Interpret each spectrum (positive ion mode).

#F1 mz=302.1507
#1 m/z:90.9774; y:0.06
#2 m/z:112.0764; y:0.02
#3 m/z:113.1080; y:0.08; ion:C6H13N2+
#4 m/z:114.0431; y:0.02
#5 m/z:120.0814; y:0.03
#6 m/z:130.0656; y:0.20; ion:C9H8N+
#7 m/z:132.0449; y:0.03
#8 m/z:134.0605; y:0.10; ion:C8H8NO+
#9 m/z:136.0761; y:0.03
#10 m/z:141.1027; y:0.19; ion:C7H13N2O+
#11 m/z:144.0449; y:0.03
#12 m/z:146.0605; y:0.17; ion:C9H8NO+
#13 m/z:152.0950; y:0.02
#14 m/z:157.0768; y:0.32; ion:C10H9N2+
#15 m/z:157.0974; y:0.34; ion:C7H13N2O2+
#16 m/z:158.0606; y:0.21; ion:C10H8NO+
#17 m/z:159.0921; y:0.03
#18 m/z:169.0977; y:0.15; ion:C8H13N2O2+
#19 m/z:175.0872; y:0.41; ion:C10H11N2O+
#20 m/z:181.0978; y:0.05; ion:C9H13N2O2+
#21 m/z:185.0715; y:0.09; ion:C11H9N2O+
#22 m/z:211.1237; y:0.03
#23 m/z:229.1343; y:0.25; ion:C14H17N2O+ (C2H3NO2 lost)
#24 m/z:256.1452; y:0.37; ion:C15H18N3O+ (CH2O2 lost)
#25 m/z:261.1241; y:0.05; ion:C14H17N2O3+ (C2H3N lost)
#26 m/z:274.1559; y:0.06; ion:C15H20N3O2+ (CO lost)
#27 m/z:284.1402; y:1.00; ion:C16H18N3O2+ (H2O lost)
#28 m/z:302.1508; y:0.35; ion:C16H20N3O3+ (precursor)
Tentatively CC(C)C1NC(=O)C2CC3(O)c4ccccc4NC3N2C1=O or a related isomer (C16H19N3O3, [M+H]+). Confidence 0.59. Retention 3.1 min.
Possible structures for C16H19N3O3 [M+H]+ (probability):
  CC(C)C1NC(=O)C2CC3(O)c4ccccc4NC3N2C1=O, p=0.59
  none of these, p=0.41

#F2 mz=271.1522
#1 m/z:86.0973; y:0.03
#2 m/z:93.0708; y:0.01
#3 m/z:97.0656; y:0.04
#4 m/z:103.0550; y:0.01
#5 m/z:107.0863; y:0.01
#6 m/z:111.0811; y:0.02
#7 m/z:113.0603; y:0.02
#8 m/z:115.0760; y:0.03
#9 m/z:116.0713; y:0.21; ion:C5H10NO2+
#10 m/z:122.0971; y:0.02
#11 m/z:123.0811; y:0.03
#12 m/z:123.1003; y:0.01
#13 m/z:128.0460; y:0.02
#14 m/z:128.1076; y:0.03
#15 m/z:131.0497; y:0.01
#16 m/z:132.0531; y:0.01
#17 m/z:133.0765; y:0.01
#18 m/z:139.0758; y:0.01
#19 m/z:153.0916; y:0.02
#20 m/z:163.0734; y:0.01
#21 m/z:165.0889; y:1.00; ion:C6H9N6+
#22 m/z:175.1125; y:0.01
#23 m/z:195.0998; y:0.23; ion:C7H11N6O+ (C3H8O2 lost)
#24 m/z:213.1128; y:0.01
#25 m/z:241.1413; y:0.02
#26 m/z:253.0974; y:0.03
#27 m/z:253.1416; y:0.01
#28 m/z:271.1526; y:0.25; ion:C10H19N6O3+ (precursor)
Best ion formula, uncertain: C10H19N6O3+. This ion alone may not settle the call. Confidence 0.82. Retention 3.3 min.

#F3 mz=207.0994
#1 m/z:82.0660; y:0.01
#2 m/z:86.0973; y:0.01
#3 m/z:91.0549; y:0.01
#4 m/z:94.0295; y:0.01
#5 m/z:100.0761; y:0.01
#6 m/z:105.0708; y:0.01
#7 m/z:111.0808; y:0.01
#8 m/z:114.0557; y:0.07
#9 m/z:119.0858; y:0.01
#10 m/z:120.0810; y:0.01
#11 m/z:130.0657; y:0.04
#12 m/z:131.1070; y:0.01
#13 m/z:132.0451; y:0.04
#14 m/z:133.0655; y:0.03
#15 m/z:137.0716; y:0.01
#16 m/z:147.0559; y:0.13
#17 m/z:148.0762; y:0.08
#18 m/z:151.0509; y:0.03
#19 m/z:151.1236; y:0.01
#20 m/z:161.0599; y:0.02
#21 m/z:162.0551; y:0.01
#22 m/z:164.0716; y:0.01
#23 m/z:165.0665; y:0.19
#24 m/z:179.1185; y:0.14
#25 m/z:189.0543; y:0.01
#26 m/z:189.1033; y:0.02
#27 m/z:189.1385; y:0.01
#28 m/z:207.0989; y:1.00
Best ion formula, uncertain: C10H16NaO3+. This ion alone may not settle the call. Retention 3.3 min.

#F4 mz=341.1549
#1 m/z:123.0423; y:0.01
#2 m/z:136.0624; y:0.01
#3 m/z:173.0554; y:0.01
#4 m/z:181.0841; y:0.02
#5 m/z:187.0711; y:0.04
#6 m/z:209.0791; y:0.03
#7 m/z:217.0817; y:0.76; ion:C6H11N5O4+•
#8 m/z:219.0970; y:0.02
#9 m/z:249.1079; y:1.00; ion:C8H14N6NaO2+ (C3H8O3 lost)
#10 m/z:253.1058; y:0.03
#11 m/z:267.1207; y:0.01
#12 m/z:273.1585; y:0.04
#13 m/z:279.1186; y:0.94; ion:C9H16N6NaO3+ (C2H6O2 lost)
#14 m/z:281.1099; y:0.01
#15 m/z:281.1396; y:0.01
#16 m/z:283.1148; y:0.01
#17 m/z:293.1338; y:0.09; ion:C10H18N6NaO3+ (CH4O2 lost)
#18 m/z:311.1445; y:0.01
#19 m/z:323.1459; y:0.03
#20 m/z:341.1573; y:0.22; ion:C11H22N6NaO5+ (precursor)
Likely formula C11H22N6O5 ([M+Na]+, ion C11H22N6NaO5+). Confidence 0.77. Retention 3.1 min.
Possible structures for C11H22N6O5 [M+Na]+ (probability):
  COCNc1nc(N(CO)COC)nc(N(CO)COC)n1, p=0.20
  COCN(CO)c1nc(NCO)nc(N(COC)COC)n1, p=0.17
  none of these, p=0.63

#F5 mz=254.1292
#1 m/z:85.0769; y:0.08; ion:C4H9N2+
#2 m/z:86.0973; y:0.10
#3 m/z:94.0295; y:0.04
#4 m/z:123.0423; y:0.28
#5 m/z:123.0810; y:0.06; ion:C8H11O+
#6 m/z:130.0657; y:0.05; ion:C9H8N+
#7 m/z:137.0583; y:0.05
#8 m/z:137.0967; y:0.05; ion:C9H13O+
#9 m/z:138.0658; y:0.04
#10 m/z:139.0760; y:0.08
#11 m/z:156.0814; y:0.06; ion:C11H10N+ (C4H6N2O lost)
#12 m/z:158.1182; y:0.08
#13 m/z:163.0757; y:0.03
#14 m/z:164.0795; y:0.08
#15 m/z:167.0736; y:0.04
#16 m/z:168.0814; y:0.25; ion:C12H10N+ (C3H6N2O lost)
#17 m/z:179.1072; y:0.08
#18 m/z:181.0778; y:0.33; ion:C12H9N2+ (C3H7NO lost)
#19 m/z:181.0834; y:0.36
#20 m/z:182.0973; y:0.14; ion:C13H12N+ (C2H4N2O lost)
#21 m/z:183.0923; y:0.48; ion:C12H11N2+ (C3H5NO lost)
#22 m/z:194.0982; y:0.05; ion:C14H12N+ (CH4N2O lost)
#23 m/z:197.0795; y:0.05
#24 m/z:209.1080; y:0.52; ion:C14H13N2+ (CH3NO lost)
#25 m/z:210.1124; y:0.12
#26 m/z:211.1238; y:1.00; ion:C14H15N2+ (HNCO lost)
#27 m/z:237.1017; y:0.07
#28 m/z:238.0992; y:0.07; ion:C14H12N3O+ (CH4 lost)
Best ion formula, uncertain: C15H16N3O+. Confidence 0.54. Retention 2.8 min.

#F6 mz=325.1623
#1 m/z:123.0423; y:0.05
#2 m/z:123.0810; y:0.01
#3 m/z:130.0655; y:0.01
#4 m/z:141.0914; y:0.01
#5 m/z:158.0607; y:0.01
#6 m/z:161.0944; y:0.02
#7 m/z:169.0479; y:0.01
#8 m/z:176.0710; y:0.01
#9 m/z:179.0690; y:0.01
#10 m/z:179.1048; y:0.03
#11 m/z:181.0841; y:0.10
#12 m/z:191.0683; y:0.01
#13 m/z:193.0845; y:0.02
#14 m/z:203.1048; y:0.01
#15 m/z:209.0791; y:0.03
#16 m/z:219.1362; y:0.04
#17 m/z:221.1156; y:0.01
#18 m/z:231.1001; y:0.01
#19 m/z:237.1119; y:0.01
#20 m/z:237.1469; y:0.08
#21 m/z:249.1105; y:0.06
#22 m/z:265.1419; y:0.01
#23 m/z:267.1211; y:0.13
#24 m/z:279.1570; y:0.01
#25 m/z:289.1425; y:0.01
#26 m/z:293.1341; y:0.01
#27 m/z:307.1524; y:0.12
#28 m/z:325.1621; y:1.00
Formula candidates: C15H26NaO6+ (score 0.40, explains 97%). Losses from the precursor: H2O to 307.1524, C6H10O4 to 179.1048. By mass alone: 141.0914 C8H13O2+, 130.0655 C9H8N+, 123.0810 C8H11O+. Retention 3.3 min.

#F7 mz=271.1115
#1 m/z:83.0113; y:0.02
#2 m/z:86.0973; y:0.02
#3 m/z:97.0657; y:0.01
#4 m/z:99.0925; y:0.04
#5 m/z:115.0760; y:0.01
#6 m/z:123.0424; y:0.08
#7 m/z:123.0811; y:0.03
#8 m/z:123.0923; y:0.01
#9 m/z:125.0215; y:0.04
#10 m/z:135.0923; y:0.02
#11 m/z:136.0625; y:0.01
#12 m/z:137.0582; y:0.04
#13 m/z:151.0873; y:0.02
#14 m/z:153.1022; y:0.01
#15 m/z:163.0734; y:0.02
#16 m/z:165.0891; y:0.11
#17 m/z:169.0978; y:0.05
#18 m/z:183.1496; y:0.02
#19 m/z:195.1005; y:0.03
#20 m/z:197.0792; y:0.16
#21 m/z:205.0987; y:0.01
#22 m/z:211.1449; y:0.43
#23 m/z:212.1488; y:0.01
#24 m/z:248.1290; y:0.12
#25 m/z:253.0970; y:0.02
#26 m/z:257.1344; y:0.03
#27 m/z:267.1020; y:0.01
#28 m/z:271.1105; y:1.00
By mass alone: 169.0978 C8H13N2O2+, 123.0811 C8H11O+, 99.0925 C5H11N2+. Retention 2.9 min.

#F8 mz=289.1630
#1 m/z:151.0732; y:0.60
#2 m/z:165.0889; y:1.00
#3 m/z:195.0996; y:0.76; ion:C7H11N6O+ (C3H10O3 lost)
#4 m/z:227.1257; y:0.05; ion:C8H15N6O2+ (C2H6O2 lost)
#5 m/z:257.1364; y:0.03
Composition C10H21N6O4+; not identified further. Confidence 0.95. Retention 3.2 min.

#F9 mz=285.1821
#1 m/z:81.0455; y:0.01
#2 m/z:82.0659; y:0.01
#3 m/z:85.0656; y:0.02
#4 m/z:97.0656; y:0.01
#5 m/z:99.0925; y:0.04; ion:C5H11N2+
#6 m/z:112.0762; y:0.01
#7 m/z:123.0923; y:0.30; ion:C7H11N2+
#8 m/z:124.0762; y:0.04; ion:C7H10NO+
#9 m/z:139.0871; y:0.01
#10 m/z:140.0714; y:0.01
#11 m/z:141.1027; y:0.02
#12 m/z:151.0871; y:0.30; ion:C8H11N2O+
#13 m/z:152.0711; y:0.01
#14 m/z:165.1030; y:0.01
#15 m/z:169.0977; y:0.62; ion:C8H13N2O2+
#16 m/z:183.1134; y:0.02
#17 m/z:244.0952; y:0.02
#18 m/z:253.1554; y:0.11; ion:C13H21N2O3+ (CH4O lost)
#19 m/z:264.1025; y:0.01
#20 m/z:267.1133; y:0.02
#21 m/z:285.1819; y:1.00; ion:C14H25N2O4+ (precursor)
Best ion formula, uncertain: C14H25N2O4+. This ion alone may not settle the call. Confidence 0.54. Retention 3.2 min.

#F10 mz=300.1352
#1 m/z:86.0609; y:0.01
#2 m/z:100.0764; y:0.01
#3 m/z:106.0658; y:0.02
#4 m/z:113.0715; y:0.08; ion:C5H9N2O+
#5 m/z:120.0814; y:0.03
#6 m/z:125.0714; y:0.02
#7 m/z:130.0656; y:0.12; ion:C9H8N+
#8 m/z:132.0448; y:0.02
#9 m/z:134.0607; y:0.02
#10 m/z:137.0714; y:0.01
#11 m/z:139.0870; y:0.27; ion:C7H11N2O+
#12 m/z:146.0605; y:0.09; ion:C9H8NO+
#13 m/z:149.0714; y:0.02
#14 m/z:150.0792; y:0.05
#15 m/z:155.0819; y:0.26; ion:C7H11N2O2+
#16 m/z:157.0765; y:0.42; ion:C10H9N2+
#17 m/z:158.0605; y:0.09; ion:C10H8NO+
#18 m/z:167.0820; y:0.20; ion:C8H11N2O2+
#19 m/z:168.1387; y:0.03
#20 m/z:175.0871; y:0.40; ion:C10H11N2O+
#21 m/z:179.0820; y:0.13; ion:C9H11N2O2+
#22 m/z:185.0715; y:0.15; ion:C11H9N2O+
#23 m/z:207.0769; y:0.03
#24 m/z:254.1294; y:0.29; ion:C15H16N3O+ (CH2O2 lost)
#25 m/z:264.1139; y:0.01
#26 m/z:272.1400; y:0.03
#27 m/z:282.1244; y:1.00; ion:C16H16N3O2+ (H2O lost)
#28 m/z:300.1350; y:0.50; ion:C16H18N3O3+ (precursor)
Tentatively O=C1C2CC3(O)c4ccccc4NC3N2C(=O)C2CCCN12 or a related isomer (C16H17N3O3, [M+H]+). Confidence 0.52. Retention 2.9 min.
Possible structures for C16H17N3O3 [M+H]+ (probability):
  O=C1C2CC3(O)c4ccccc4NC3N2C(=O)C2CCCN12, p=0.52
  none of these, p=0.48

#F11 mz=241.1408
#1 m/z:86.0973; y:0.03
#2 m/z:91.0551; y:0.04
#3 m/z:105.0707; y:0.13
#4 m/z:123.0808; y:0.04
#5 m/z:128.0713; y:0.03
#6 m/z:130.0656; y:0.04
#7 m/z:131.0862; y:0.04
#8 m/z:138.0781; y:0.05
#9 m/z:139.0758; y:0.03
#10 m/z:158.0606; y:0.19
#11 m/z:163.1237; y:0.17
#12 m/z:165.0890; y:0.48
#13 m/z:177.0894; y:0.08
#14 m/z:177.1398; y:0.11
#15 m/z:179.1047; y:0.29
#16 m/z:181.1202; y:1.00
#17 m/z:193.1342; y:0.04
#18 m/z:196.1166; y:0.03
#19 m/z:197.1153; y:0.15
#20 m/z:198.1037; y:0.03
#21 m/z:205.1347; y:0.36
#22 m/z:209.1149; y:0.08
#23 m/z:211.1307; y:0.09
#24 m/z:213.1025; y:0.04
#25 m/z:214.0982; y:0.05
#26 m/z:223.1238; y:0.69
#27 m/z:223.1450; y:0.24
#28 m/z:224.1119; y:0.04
Losses from the precursor: C2H4O2 to 181.1202. By mass alone: 163.1237 C10H15N2+. Retention 3.2 min.

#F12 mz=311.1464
#1 m/z:120.0816; y:0.01
#2 m/z:123.0423; y:0.05
#3 m/z:123.0810; y:0.01
#4 m/z:130.0655; y:0.01
#5 m/z:146.0606; y:0.16
#6 m/z:153.0533; y:0.01
#7 m/z:154.0983; y:0.01
#8 m/z:181.0843; y:0.02
#9 m/z:209.1314; y:0.01
#10 m/z:210.1333; y:0.01
#11 m/z:223.0946; y:0.03
#12 m/z:249.1079; y:1.00; ion:C8H14N6NaO2+ (C2H6O2 lost)
#13 m/z:251.1260; y:0.04; ion:C10H15N6O2+ (H5NaO2 lost)
#14 m/z:252.0881; y:0.01
#15 m/z:253.1054; y:0.02
#16 m/z:253.1418; y:0.05; ion:C10H17N6O2+ (H3NaO2 lost)
#17 m/z:266.0936; y:0.01
#18 m/z:279.0988; y:0.01
#19 m/z:283.1199; y:0.01
#20 m/z:293.1362; y:0.02
#21 m/z:311.1481; y:0.26; ion:C10H20N6NaO4+ (precursor)
Best ion formula, uncertain: C10H20N6NaO4+. This ion alone may not settle the call. Confidence 0.70. Retention 3.2 min.

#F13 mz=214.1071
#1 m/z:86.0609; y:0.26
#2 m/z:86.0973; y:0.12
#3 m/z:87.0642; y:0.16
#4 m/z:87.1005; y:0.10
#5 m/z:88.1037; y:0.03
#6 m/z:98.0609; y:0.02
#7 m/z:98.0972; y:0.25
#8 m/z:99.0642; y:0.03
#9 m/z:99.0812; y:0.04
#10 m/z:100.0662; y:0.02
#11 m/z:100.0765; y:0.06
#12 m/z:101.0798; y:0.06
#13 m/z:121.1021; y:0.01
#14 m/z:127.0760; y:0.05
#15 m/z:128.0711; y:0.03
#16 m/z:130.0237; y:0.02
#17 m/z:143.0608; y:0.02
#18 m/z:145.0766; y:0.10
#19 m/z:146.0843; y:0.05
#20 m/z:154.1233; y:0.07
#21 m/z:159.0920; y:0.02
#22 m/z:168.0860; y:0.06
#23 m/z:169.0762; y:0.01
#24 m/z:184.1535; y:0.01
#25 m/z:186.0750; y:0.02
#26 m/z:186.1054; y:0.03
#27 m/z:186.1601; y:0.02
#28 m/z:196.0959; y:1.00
Losses from the precursor: H2O to 196.0959. By mass alone: 154.1233 C9H16NO+, 145.0766 C9H9N2+, 127.0760 C7H11O2+, 100.0765 C5H10NO+, 98.0972 C6H12N+, 86.0973 C5H12N+, 86.0609 C4H8NO+. Retention 3.0 min.

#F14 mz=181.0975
#1 m/z:84.0452; y:0.01; ion:C4H6NO+ (C5H7NO lost)
#2 m/z:93.0706; y:0.01; ion:C7H9+ (C2H4N2O2 lost)
#3 m/z:111.0560; y:0.02; ion:C5H7N2O+ (C4H6O lost)
#4 m/z:113.0717; y:0.01; ion:C5H9N2O+ (C4H4O lost)
#5 m/z:114.0557; y:0.01; ion:C5H8NO2+ (C4H5N lost)
#6 m/z:121.0291; y:0.01; ion:C7H5O2+ (C2H8N2 lost)
#7 m/z:121.0654; y:0.06; ion:C8H9O+ (CH4N2O lost)
#8 m/z:121.1019; y:0.02
#9 m/z:122.0688; y:0.19
#10 m/z:123.0811; y:0.06; ion:C8H11O+ (CH2N2O lost)
#11 m/z:123.0922; y:0.03; ion:C7H11N2+ (C2H2O2 lost)
#12 m/z:124.1127; y:0.03
#13 m/z:125.0716; y:0.11; ion:C6H9N2O+ (C3H4O lost)
#14 m/z:126.1282; y:0.01
#15 m/z:135.0809; y:0.01
#16 m/z:135.0921; y:0.01; ion:C8H11N2+ (CH2O2 lost)
#17 m/z:137.0174; y:0.01
#18 m/z:139.0507; y:0.03; ion:C6H7N2O2+ (C3H6 lost)
#19 m/z:139.0960; y:0.01
#20 m/z:151.0732; y:0.01
#21 m/z:151.0872; y:0.01; ion:C8H11N2O+ (CH2O lost)
#22 m/z:153.0666; y:0.01; ion:C7H9N2O2+ (C2H4 lost)
#23 m/z:153.1028; y:0.06; ion:C8H13N2O+ (CO lost)
#24 m/z:153.1391; y:0.08
#25 m/z:163.0752; y:0.01
#26 m/z:163.0870; y:0.02; ion:C9H11N2O+ (H2O lost)
#27 m/z:163.1235; y:0.05
#28 m/z:181.0977; y:1.00; ion:C9H13N2O2+ (precursor)
Composition C9H13N2O2+; not identified further. Confidence 0.94. Retention 2.9 min.

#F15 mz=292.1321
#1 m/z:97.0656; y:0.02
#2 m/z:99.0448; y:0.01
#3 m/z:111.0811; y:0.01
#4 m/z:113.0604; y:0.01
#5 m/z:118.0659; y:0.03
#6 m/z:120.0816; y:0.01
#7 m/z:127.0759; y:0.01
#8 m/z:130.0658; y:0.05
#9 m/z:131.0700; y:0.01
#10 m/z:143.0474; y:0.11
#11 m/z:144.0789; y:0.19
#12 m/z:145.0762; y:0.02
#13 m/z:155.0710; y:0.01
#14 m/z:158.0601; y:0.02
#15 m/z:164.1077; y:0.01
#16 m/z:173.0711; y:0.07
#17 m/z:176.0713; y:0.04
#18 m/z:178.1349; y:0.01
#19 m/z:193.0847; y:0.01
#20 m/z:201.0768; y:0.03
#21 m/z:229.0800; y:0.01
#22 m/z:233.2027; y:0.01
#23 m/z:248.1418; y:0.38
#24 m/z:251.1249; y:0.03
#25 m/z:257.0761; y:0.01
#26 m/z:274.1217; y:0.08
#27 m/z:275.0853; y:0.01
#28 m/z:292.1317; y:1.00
Formula candidates: C12H23NO5P+ (score 0.87, explains 69%); C17H19NNaO2+ (score 0.09, explains 69%). Top candidate: [M+H]+ of C12H22NO5P. Assuming C12H23NO5P+: peaks explained: 274.1217 C12H21NO4P+, 248.1418 C11H23NO3P+, 176.0713 C10H10NO2+, 158.0601 C10H8NO+, 143.0474 C3H12O4P+, 130.0658 C9H8N+, 118.0659 C8H8N+, 97.0656 C6H9O+. Losses from the precursor: H2O to 274.1217, CO2 to 248.1418. Retention 3.3 min.

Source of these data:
Listed for the study as a whole: Epicoccum, Bacillus
MS platform: Q Exactive
Preparation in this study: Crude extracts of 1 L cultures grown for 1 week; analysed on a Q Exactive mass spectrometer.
Material: crude extract of culture
Time: 1 week
Study: Florida Citrus Strains crude extracts - 02212020
Accession: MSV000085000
